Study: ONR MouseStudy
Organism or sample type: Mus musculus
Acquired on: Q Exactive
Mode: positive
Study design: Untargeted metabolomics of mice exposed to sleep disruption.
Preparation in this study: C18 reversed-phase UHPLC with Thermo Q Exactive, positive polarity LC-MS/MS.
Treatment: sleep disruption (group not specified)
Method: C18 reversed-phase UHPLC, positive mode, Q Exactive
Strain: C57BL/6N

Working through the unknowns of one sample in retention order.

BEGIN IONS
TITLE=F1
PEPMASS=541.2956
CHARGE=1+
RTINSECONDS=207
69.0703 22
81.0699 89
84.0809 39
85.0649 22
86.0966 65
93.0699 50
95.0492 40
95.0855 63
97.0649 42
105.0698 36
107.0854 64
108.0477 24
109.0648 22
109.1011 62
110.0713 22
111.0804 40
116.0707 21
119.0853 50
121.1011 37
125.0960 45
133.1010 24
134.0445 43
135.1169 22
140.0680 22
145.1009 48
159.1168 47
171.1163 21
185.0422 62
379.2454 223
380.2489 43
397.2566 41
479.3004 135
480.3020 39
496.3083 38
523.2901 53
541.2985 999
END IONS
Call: Losses from the precursor: C6H10O5 to 379.2454. Low-mass fragments fit 171.1163 C13H15+, 159.1168 C12H15+, 145.1009 C11H13+, 135.1169 C10H15+, 133.1010 C10H13+, 119.0853 C9H11+, 116.0707 C5H10NO2+, 109.1011 C8H13+, 107.0854 C8H11+, 105.0698 C8H9+, 95.0855 C7H11+, 93.0699 C7H9+, 86.0966 C5H12N+, 84.0809 C5H10N+, 81.0699 C6H9+, 69.0703 C5H9+. Candidate ion formulas, none certain: C27H45N2O7S+ (95% of fragment height). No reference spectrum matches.

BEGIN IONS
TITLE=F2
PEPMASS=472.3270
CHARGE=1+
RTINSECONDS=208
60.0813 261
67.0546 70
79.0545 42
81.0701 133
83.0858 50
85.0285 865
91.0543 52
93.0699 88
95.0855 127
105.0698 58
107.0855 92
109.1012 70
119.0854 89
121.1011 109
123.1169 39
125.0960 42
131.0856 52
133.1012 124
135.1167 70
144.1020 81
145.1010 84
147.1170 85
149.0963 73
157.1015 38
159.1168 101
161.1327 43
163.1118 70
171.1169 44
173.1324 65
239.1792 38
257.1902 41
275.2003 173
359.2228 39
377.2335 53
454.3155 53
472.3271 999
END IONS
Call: C25H46NO7+; most likely C25H45NO7 as [M+H]+. No structure assigned. Class: Fatty Acyls.
Peak assignments: m/z 60.0813 C3H10N+ | m/z 67.0546 C5H7+ | m/z 79.0545 C6H7+ | m/z 81.0701 C6H9+ | m/z 83.0858 C6H11+ | m/z 85.0285 C4H5O2+ | m/z 91.0543 C7H7+ | m/z 93.0699 C7H9+ | m/z 95.0855 C7H11+ | m/z 105.0698 C8H9+ | m/z 107.0855 C8H11+ | m/z 109.1012 C8H13+ | m/z 119.0854 C9H11+ | m/z 123.1169 C9H15+ | m/z 125.0960 C8H13O+ | m/z 131.0856 C10H11+ | m/z 133.1012 C10H13+ | m/z 135.1167 C10H15+ | m/z 144.1020 C7H14NO2+ | m/z 145.1010 C11H13+ | m/z 147.1170 C11H15+ | m/z 149.0963 C10H13O+ | m/z 157.1015 C12H13+ | m/z 159.1168 C12H15+ | m/z 161.1327 C12H17+ | m/z 163.1118 C11H15O+ | m/z 171.1169 C13H15+ | m/z 173.1324 C13H17+ | m/z 239.1792 C18H23+ | m/z 257.1902 C18H25O+ | m/z 359.2228 C22H31O4+ loss of C3H15NO3 | m/z 377.2335 C22H33O5+ loss of C3H13NO2 | m/z 454.3155 C25H44NO6+ loss of H2O | m/z 472.3271 C25H46NO7+ (precursor)

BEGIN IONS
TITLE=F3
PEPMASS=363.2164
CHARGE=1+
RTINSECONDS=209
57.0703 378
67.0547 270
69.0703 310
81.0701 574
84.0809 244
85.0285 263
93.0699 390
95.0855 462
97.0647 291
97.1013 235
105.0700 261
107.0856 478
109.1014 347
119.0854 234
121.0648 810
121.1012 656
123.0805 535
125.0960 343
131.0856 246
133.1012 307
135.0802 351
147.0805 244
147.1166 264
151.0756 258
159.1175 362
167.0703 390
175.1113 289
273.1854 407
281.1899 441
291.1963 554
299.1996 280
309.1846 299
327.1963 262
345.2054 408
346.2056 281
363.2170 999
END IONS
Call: Losses from the precursor: H2O to 345.2054, 2 H2O to 327.1963, 3 H2O to 309.1846, CH2O2 + H2O to 299.1996. Low-mass fragments fit 159.1175 C12H15+, 147.1166 C11H15+, 133.1012 C10H13+, 131.0856 C10H11+, 119.0854 C9H11+, 109.1014 C8H13+, 107.0856 C8H11+, 105.0700 C8H9+, 97.1013 C7H13+, 95.0855 C7H11+, 93.0699 C7H9+, 85.0285 C4H5O2+, 84.0809 C5H10N+, 81.0701 C6H9+, 69.0703 C5H9+, 67.0547 C5H7+, 57.0703 C4H9+. No formula scored well. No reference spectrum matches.

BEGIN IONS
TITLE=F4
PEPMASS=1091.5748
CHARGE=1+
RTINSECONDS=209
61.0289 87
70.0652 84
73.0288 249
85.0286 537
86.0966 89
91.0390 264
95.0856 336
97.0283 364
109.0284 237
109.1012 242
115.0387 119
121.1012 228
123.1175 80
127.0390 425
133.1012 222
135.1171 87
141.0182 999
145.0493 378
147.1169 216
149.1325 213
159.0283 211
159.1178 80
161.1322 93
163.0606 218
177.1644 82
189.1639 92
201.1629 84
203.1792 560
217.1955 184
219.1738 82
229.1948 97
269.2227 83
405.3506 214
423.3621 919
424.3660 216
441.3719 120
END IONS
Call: Low-mass fragments fit 161.1322 C12H17+, 159.1178 C12H15+, 149.1325 C11H17+, 147.1169 C11H15+, 135.1171 C10H15+, 133.1012 C10H13+, 123.1175 C9H15+, 115.0387 C5H7O3+, 109.1012 C8H13+, 95.0856 C7H11+, 91.0390 C3H7O3+, 86.0966 C5H12N+, 85.0286 C4H5O2+, 73.0288 C3H5O2+, 70.0652 C4H8N+, 61.0289 C2H5O2+. No formula scored well. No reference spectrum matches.

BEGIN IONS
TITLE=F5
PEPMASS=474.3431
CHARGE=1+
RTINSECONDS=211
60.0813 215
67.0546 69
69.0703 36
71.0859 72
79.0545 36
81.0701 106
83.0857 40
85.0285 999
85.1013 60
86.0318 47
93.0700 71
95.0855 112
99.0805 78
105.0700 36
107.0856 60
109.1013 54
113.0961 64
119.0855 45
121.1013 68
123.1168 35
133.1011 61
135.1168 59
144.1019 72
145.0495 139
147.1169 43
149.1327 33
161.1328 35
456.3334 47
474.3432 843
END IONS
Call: Tentatively the lipid CAR 18:1;O3 (C25H47NO7, [M+H]+).
Peak assignments: m/z 60.0813 C3H10N+ | m/z 67.0546 C5H7+ | m/z 71.0859 C5H11+ | m/z 81.0701 C6H9+ | m/z 83.0857 C6H11+ | m/z 85.0285 C4H5O2+ | m/z 85.1013 C6H13+ | m/z 93.0700 C7H9+ | m/z 95.0855 C7H11+ | m/z 99.0805 C6H11O+ | m/z 107.0856 C8H11+ | m/z 109.1013 C8H13+ | m/z 113.0961 C7H13O+ | m/z 119.0855 C9H11+ | m/z 133.1011 C10H13+ | m/z 135.1168 C10H15+ | m/z 144.1019 C7H14NO2+ | m/z 145.0495 C6H9O4+ | m/z 147.1169 C11H15+ | m/z 456.3334 C25H46NO6+ loss of H2O | m/z 474.3432 C25H48NO7+ (precursor)

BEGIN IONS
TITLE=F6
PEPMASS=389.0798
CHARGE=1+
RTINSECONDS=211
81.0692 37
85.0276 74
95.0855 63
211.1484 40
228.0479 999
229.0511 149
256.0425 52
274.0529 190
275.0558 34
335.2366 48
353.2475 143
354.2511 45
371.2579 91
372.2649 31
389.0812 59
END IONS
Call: Low-mass fragments fit 95.0855 C7H11+, 85.0276 C4H5O2+. Candidate ion formulas, none certain: C18H17N2O6S+ (67% of fragment height); C20H19Cl2N2O2+ (67% of fragment height). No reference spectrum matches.

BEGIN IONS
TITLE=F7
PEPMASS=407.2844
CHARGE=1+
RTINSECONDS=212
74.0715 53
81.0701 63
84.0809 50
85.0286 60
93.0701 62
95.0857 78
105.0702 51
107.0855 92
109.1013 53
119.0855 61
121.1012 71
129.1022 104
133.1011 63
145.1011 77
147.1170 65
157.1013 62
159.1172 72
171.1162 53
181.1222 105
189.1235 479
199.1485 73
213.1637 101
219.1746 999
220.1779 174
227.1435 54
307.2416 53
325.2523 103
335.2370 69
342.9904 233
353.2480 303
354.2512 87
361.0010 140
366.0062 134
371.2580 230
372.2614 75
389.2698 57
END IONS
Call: Low-mass fragments fit 171.1162 C13H15+, 159.1172 C12H15+, 157.1013 C12H13+, 147.1170 C11H15+, 145.1011 C11H13+, 133.1011 C10H13+, 119.0855 C9H11+, 109.1013 C8H13+, 107.0855 C8H11+, 105.0702 C8H9+, 95.0857 C7H11+, 93.0701 C7H9+, 85.0286 C4H5O2+, 84.0809 C5H10N+, 81.0701 C6H9+, 74.0715 C2H8N3+. No formula scored well. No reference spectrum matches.

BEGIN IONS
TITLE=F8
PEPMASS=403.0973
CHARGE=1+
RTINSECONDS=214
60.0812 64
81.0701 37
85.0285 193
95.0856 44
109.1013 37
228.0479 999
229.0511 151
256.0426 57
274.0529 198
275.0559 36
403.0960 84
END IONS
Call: Low-mass fragments fit 85.0285 C4H5O2+, 60.0812 C3H10N+. Candidate ion formulas, none certain: C19H19N2O6S+ (85% of fragment height). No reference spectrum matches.

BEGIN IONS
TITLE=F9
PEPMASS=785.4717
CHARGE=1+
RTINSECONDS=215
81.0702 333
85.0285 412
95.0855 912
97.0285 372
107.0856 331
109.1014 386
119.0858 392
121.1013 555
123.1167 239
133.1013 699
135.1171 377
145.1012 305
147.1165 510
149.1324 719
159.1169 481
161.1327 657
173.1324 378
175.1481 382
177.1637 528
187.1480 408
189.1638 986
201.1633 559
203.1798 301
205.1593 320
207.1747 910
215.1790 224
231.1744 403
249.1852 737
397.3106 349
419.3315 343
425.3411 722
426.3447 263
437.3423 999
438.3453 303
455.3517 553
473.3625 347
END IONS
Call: Low-mass fragments fit 173.1324 C13H17+, 161.1327 C12H17+, 159.1169 C12H15+, 149.1324 C11H17+, 147.1165 C11H15+, 145.1012 C11H13+, 135.1171 C10H15+, 133.1013 C10H13+, 123.1167 C9H15+, 119.0858 C9H11+, 109.1014 C8H13+, 107.0856 C8H11+, 95.0855 C7H11+, 85.0285 C4H5O2+, 81.0702 C6H9+. No formula scored well. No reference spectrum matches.

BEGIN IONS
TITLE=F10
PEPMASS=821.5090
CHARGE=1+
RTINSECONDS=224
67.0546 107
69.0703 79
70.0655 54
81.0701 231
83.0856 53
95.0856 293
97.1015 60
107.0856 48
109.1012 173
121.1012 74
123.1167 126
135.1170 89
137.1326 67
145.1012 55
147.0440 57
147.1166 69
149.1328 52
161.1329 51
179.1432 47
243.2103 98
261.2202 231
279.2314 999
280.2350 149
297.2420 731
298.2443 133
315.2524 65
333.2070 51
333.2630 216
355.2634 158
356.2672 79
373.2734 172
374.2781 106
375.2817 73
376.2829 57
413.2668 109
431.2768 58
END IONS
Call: Low-mass fragments fit 161.1329 C12H17+, 149.1328 C11H17+, 147.1166 C11H15+, 145.1012 C11H13+, 137.1326 C10H17+, 135.1170 C10H15+, 123.1167 C9H15+, 109.1012 C8H13+, 97.1015 C7H13+, 95.0856 C7H11+, 83.0856 C6H11+, 81.0701 C6H9+, 70.0655 C4H8N+, 69.0703 C5H9+, 67.0546 C5H7+. No formula scored well. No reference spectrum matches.

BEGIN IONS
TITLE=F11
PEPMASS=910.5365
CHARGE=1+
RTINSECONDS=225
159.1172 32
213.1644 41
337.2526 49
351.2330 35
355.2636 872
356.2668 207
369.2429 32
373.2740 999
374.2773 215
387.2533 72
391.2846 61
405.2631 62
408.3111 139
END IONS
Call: C44H80NO18+; most likely C22H38O9 as [2M+NH4]+. No structure assigned. This ion alone may not settle the call.
Peak assignments: m/z 213.1644 C16H21+ | m/z 337.2526 C24H33O+ | m/z 355.2636 C24H35O2+ | m/z 373.2740 C24H37O3+ | m/z 387.2533 C24H35O4+ | m/z 391.2846 C24H39O4+ | m/z 405.2631 C24H37O5+ | m/z 408.3111 C24H42NO4+

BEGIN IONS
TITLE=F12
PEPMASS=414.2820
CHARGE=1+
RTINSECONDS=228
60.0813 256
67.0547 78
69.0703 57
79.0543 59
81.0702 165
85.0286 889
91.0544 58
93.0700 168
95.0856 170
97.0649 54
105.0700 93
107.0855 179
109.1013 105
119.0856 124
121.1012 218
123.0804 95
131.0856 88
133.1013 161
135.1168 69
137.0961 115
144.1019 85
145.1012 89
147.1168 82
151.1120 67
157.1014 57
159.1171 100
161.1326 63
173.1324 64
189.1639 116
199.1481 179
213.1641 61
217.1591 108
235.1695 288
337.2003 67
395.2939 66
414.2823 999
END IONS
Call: C22H40NO6+; most likely C22H39NO6 as [M+H]+. No structure assigned.
Peak assignments: m/z 60.0813 C3H10N+ | m/z 67.0547 C5H7+ | m/z 69.0703 C5H9+ | m/z 79.0543 C6H7+ | m/z 81.0702 C6H9+ | m/z 85.0286 C4H5O2+ | m/z 91.0544 C7H7+ | m/z 93.0700 C7H9+ | m/z 95.0856 C7H11+ | m/z 97.0649 C6H9O+ | m/z 105.0700 C8H9+ | m/z 107.0855 C8H11+ | m/z 109.1013 C8H13+ | m/z 119.0856 C9H11+ | m/z 123.0804 C8H11O+ | m/z 131.0856 C10H11+ | m/z 133.1013 C10H13+ | m/z 135.1168 C10H15+ | m/z 137.0961 C9H13O+ | m/z 144.1019 C7H14NO2+ | m/z 145.1012 C11H13+ | m/z 147.1168 C11H15+ | m/z 151.1120 C10H15O+ | m/z 157.1014 C12H13+ | m/z 159.1171 C12H15+ | m/z 161.1326 C12H17+ | m/z 173.1324 C13H17+ | m/z 189.1639 C14H21+ | m/z 199.1481 C15H19+ | m/z 213.1641 C16H21+ | m/z 217.1591 C15H21O+ loss of C7H19NO5 | m/z 235.1695 C15H23O2+ loss of C7H17NO4 | m/z 337.2003 C19H29O5+ loss of C3H11NO | m/z 414.2823 C22H40NO6+ (precursor)

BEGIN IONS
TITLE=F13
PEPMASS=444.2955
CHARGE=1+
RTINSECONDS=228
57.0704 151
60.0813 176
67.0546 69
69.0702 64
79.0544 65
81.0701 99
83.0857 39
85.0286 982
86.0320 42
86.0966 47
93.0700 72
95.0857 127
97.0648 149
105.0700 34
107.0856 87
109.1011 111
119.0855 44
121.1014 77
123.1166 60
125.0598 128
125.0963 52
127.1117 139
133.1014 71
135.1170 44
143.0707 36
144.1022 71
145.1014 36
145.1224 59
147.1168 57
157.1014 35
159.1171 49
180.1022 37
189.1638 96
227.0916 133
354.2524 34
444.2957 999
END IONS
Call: C23H42NO7+; most likely C23H41NO7 as [M+H]+. No structure assigned. Class: Fatty Acyls.
Peak assignments: m/z 57.0704 C4H9+ | m/z 60.0813 C3H10N+ | m/z 67.0546 C5H7+ | m/z 69.0702 C5H9+ | m/z 79.0544 C6H7+ | m/z 81.0701 C6H9+ | m/z 83.0857 C6H11+ | m/z 85.0286 C4H5O2+ | m/z 86.0966 C5H12N+ | m/z 93.0700 C7H9+ | m/z 95.0857 C7H11+ | m/z 97.0648 C6H9O+ | m/z 107.0856 C8H11+ | m/z 109.1011 C8H13+ | m/z 119.0855 C9H11+ | m/z 123.1166 C9H15+ | m/z 125.0598 C7H9O2+ | m/z 125.0963 C8H13O+ | m/z 127.1117 C8H15O+ | m/z 133.1014 C10H13+ | m/z 135.1170 C10H15+ | m/z 144.1022 C7H14NO2+ | m/z 145.1224 C8H17O2+ | m/z 147.1168 C11H15+ | m/z 159.1171 C12H15+ | m/z 189.1638 C14H21+ | m/z 227.0916 C11H15O5+ | m/z 444.2957 C23H42NO7+ (precursor)

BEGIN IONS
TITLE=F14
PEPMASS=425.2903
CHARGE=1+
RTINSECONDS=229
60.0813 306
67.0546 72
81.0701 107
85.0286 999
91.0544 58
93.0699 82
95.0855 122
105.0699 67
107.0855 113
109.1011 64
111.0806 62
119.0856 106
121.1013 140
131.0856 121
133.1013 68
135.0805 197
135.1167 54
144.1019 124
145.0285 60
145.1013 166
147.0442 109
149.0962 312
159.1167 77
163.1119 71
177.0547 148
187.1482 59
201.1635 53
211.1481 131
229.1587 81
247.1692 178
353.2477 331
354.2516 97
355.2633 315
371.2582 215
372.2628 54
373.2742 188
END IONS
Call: Best ion formula, uncertain: C24H41O6+.
Peak assignments: m/z 67.0546 C5H7+ | m/z 81.0701 C6H9+ | m/z 85.0286 C4H5O2+ | m/z 91.0544 C7H7+ | m/z 93.0699 C7H9+ | m/z 95.0855 C7H11+ | m/z 105.0699 C8H9+ | m/z 107.0855 C8H11+ | m/z 109.1011 C8H13+ | m/z 111.0806 C7H11O+ | m/z 119.0856 C9H11+ | m/z 131.0856 C10H11+ | m/z 133.1013 C10H13+ | m/z 135.0805 C9H11O+ | m/z 135.1167 C10H15+ | m/z 145.0285 C9H5O2+ | m/z 145.1013 C11H13+ | m/z 147.0442 C9H7O2+ | m/z 149.0962 C10H13O+ | m/z 159.1167 C12H15+ | m/z 163.1119 C11H15O+ | m/z 177.0547 C10H9O3+ | m/z 187.1482 C14H19+ | m/z 201.1635 C15H21+ | m/z 211.1481 C16H19+ | m/z 229.1587 C16H21O+ loss of C8H20O5 | m/z 247.1692 C16H23O2+ loss of C8H18O4 | m/z 353.2477 C24H33O2+ loss of H8O4 | m/z 371.2582 C24H35O3+ loss of 3 H2O

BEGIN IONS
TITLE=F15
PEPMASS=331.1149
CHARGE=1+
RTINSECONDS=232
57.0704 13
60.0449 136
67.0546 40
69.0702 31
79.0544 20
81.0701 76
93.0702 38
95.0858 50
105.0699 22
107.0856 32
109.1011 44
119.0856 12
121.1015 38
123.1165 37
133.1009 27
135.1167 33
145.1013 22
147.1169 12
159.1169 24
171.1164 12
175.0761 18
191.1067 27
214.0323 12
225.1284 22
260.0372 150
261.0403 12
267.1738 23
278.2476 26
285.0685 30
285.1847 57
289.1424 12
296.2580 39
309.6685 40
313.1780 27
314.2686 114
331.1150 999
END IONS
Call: Best ion formula, uncertain: C16H20NaO6+.

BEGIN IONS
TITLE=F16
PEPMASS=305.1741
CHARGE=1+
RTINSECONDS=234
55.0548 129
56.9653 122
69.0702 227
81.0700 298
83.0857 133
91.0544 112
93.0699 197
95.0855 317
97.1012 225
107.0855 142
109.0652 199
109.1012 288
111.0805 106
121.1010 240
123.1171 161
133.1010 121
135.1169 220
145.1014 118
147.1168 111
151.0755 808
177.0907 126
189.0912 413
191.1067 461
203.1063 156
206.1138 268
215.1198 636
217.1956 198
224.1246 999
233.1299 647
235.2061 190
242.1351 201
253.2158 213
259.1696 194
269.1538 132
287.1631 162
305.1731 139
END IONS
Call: Composition C18H25O4+; not identified further. This scan alone may not settle the call.
Peak assignments: m/z 55.0548 C4H7+ | m/z 69.0702 C5H9+ | m/z 81.0700 C6H9+ | m/z 83.0857 C6H11+ | m/z 91.0544 C7H7+ | m/z 93.0699 C7H9+ | m/z 95.0855 C7H11+ | m/z 97.1012 C7H13+ | m/z 107.0855 C8H11+ loss of C10H14O4 | m/z 109.0652 C7H9O+ loss of C11H16O3 | m/z 109.1012 C8H13+ loss of C10H12O4 | m/z 111.0805 C7H11O+ loss of C11H14O3 | m/z 123.1171 C9H15+ loss of C9H10O4 | m/z 133.1010 C10H13+ loss of C8H12O4 | m/z 135.1169 C10H15+ loss of C8H10O4 | m/z 145.1014 C11H13+ loss of C7H12O4 | m/z 147.1168 C11H15+ loss of C7H10O4 | m/z 151.0755 C9H11O2+ loss of C9H14O2 | m/z 177.0907 C11H13O2+ loss of C7H12O2 | m/z 189.0912 C12H13O2+ loss of C6H12O2 | m/z 191.1067 C12H15O2+ loss of C6H10O2 | m/z 203.1063 C13H15O2+ loss of C5H10O2 | m/z 217.1956 C16H25+ loss of C2O4 | m/z 259.1696 C17H23O2+ loss of CH2O2 | m/z 269.1538 C18H21O2+ loss of 2 H2O | m/z 287.1631 C18H23O3+ loss of H2O | m/z 305.1731 C18H25O4+ (precursor)
